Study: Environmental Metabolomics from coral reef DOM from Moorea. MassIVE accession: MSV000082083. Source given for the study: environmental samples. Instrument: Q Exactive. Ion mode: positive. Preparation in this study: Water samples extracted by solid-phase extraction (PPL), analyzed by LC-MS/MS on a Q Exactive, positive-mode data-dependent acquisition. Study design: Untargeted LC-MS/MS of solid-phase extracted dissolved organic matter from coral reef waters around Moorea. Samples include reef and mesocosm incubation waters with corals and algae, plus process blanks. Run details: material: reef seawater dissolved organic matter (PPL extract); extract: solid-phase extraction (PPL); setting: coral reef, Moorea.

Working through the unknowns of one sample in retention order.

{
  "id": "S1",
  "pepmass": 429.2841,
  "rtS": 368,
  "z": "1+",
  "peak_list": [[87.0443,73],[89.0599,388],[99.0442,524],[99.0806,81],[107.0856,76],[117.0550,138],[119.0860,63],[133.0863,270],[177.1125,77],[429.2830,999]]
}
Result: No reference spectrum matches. Formula: undetermined. Low-mass fragments fit 133.0863 C6H13O3+, 119.0860 C9H11+, 117.0550 C5H9O3+, 107.0856 C8H11+, 99.0806 C6H11O+, 99.0442 C5H7O2+, 89.0599 C4H9O2+, 87.0443 C4H7O2+. Possible markers: 133.0863 (polyethylene glycol unit), 89.0599 (polyethylene glycol unit).

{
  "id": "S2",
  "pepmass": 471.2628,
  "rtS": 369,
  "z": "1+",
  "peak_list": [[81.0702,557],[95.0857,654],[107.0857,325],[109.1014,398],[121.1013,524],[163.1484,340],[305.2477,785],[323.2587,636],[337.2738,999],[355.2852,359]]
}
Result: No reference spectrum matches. Formula: undetermined. Low-mass fragments fit 163.1484 C12H19+, 121.1013 C9H13+, 109.1014 C8H13+, 107.0857 C8H11+, 95.0857 C7H11+, 81.0702 C6H9+.

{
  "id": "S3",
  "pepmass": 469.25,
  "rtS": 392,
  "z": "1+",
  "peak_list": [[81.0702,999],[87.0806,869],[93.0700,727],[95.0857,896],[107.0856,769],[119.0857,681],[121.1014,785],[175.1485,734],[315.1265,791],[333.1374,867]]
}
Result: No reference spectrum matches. Formula: undetermined. Low-mass fragments fit 121.1014 C9H13+, 119.0857 C9H11+, 107.0856 C8H11+, 95.0857 C7H11+, 93.0700 C7H9+, 87.0806 C5H11O+, 81.0702 C6H9+.

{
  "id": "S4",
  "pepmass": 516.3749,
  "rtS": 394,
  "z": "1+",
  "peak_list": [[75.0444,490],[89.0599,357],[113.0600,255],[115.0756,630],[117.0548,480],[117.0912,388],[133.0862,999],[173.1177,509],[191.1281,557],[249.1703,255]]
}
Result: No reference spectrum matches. Formula: undetermined. Low-mass fragments fit 173.1177 C9H17O3+, 133.0862 C6H13O3+, 117.0912 C6H13O2+, 117.0548 C5H9O3+, 115.0756 C6H11O2+, 113.0600 C6H9O2+, 89.0599 C4H9O2+, 75.0444 C3H7O2+. Possible markers: 133.0862 (polyethylene glycol unit), 89.0599 (polyethylene glycol unit).

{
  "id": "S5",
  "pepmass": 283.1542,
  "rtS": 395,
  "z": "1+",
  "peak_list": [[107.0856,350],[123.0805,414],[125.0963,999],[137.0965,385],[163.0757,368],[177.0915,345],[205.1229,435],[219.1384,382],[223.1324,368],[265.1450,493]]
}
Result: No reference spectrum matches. Formula: undetermined. Low-mass fragments fit 137.0965 C9H13O+, 125.0963 C8H13O+, 123.0805 C8H11O+, 107.0856 C8H11+.

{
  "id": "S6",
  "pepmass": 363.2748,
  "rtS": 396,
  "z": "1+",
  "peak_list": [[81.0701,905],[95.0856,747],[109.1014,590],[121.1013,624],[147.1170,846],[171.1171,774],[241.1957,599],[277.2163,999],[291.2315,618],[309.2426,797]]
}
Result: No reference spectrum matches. Formula: undetermined. Low-mass fragments fit 147.1170 C11H15+, 121.1013 C9H13+, 109.1014 C8H13+, 95.0856 C7H11+, 81.0701 C6H9+.

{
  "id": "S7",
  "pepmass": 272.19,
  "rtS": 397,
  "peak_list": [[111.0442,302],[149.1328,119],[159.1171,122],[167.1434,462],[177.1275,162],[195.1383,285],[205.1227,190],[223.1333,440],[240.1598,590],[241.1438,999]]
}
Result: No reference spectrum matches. Formula: undetermined. Low-mass fragments fit 149.1328 C11H17+.

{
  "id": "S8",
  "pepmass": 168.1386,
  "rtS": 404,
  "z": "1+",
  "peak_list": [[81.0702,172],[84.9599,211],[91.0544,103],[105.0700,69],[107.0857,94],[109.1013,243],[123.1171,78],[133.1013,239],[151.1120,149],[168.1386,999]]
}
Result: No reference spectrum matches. Formula: undetermined. Low-mass fragments fit 151.1120 C10H15O+, 123.1171 C9H15+, 109.1013 C8H13+, 107.0857 C8H11+, 81.0702 C6H9+.

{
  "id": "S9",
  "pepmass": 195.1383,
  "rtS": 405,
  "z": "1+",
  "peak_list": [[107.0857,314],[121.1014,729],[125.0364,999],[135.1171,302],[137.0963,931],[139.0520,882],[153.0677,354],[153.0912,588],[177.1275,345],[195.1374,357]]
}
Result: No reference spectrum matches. Formula: undetermined. Low-mass fragments fit 153.0912 C9H13O2+, 137.0963 C9H13O+, 135.1171 C10H15+, 121.1014 C9H13+, 107.0857 C8H11+.

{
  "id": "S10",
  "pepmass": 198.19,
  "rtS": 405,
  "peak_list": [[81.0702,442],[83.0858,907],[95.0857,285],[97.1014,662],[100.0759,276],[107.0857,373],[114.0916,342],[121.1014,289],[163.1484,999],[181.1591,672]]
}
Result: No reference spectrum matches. Formula: undetermined.

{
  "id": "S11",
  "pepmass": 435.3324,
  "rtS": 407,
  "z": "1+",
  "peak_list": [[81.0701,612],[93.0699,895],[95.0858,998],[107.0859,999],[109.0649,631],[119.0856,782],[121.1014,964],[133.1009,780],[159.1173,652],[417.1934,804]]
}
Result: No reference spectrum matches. Formula: undetermined. Low-mass fragments fit 159.1173 C12H15+, 121.1014 C9H13+, 119.0856 C9H11+, 109.0649 C7H9O+, 107.0859 C8H11+, 95.0858 C7H11+, 93.0699 C7H9+, 81.0701 C6H9+.

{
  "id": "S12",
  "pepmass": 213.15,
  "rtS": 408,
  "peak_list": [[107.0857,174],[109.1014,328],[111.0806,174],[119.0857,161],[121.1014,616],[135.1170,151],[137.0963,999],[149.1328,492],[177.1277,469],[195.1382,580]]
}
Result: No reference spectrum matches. Formula: undetermined. Low-mass fragments fit 149.1328 C11H17+, 137.0963 C9H13O+, 135.1170 C10H15+, 121.1014 C9H13+, 111.0806 C7H11O+, 109.1014 C8H13+, 107.0857 C8H11+.

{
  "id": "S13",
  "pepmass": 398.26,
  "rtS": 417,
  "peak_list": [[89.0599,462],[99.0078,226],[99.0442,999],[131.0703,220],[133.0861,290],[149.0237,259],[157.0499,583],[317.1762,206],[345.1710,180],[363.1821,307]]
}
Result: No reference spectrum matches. Formula: undetermined. Low-mass fragments fit 157.0499 C7H9O4+, 133.0861 C6H13O3+, 131.0703 C6H11O3+, 99.0442 C5H7O2+, 99.0078 C4H3O3+, 89.0599 C4H9O2+. Possible markers: 133.0861 (polyethylene glycol unit), 89.0599 (polyethylene glycol unit).

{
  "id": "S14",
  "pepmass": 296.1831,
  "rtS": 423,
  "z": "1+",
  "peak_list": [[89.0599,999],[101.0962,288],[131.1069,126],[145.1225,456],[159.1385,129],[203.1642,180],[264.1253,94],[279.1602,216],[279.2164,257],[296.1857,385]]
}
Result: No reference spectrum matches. Formula: undetermined. Low-mass fragments fit 159.1385 C9H19O2+, 145.1225 C8H17O2+, 131.1069 C7H15O2+, 101.0962 C6H13O+, 89.0599 C4H9O2+. Possible markers: 89.0599 (polyethylene glycol unit).

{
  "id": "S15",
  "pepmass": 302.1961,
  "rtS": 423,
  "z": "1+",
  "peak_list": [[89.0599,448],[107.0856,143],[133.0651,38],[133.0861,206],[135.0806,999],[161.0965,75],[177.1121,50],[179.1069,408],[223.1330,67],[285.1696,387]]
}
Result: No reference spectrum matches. Formula: undetermined. Low-mass fragments fit 133.0861 C6H13O3+, 107.0856 C8H11+, 89.0599 C4H9O2+. Possible markers: 133.0861 (polyethylene glycol unit), 89.0599 (polyethylene glycol unit).
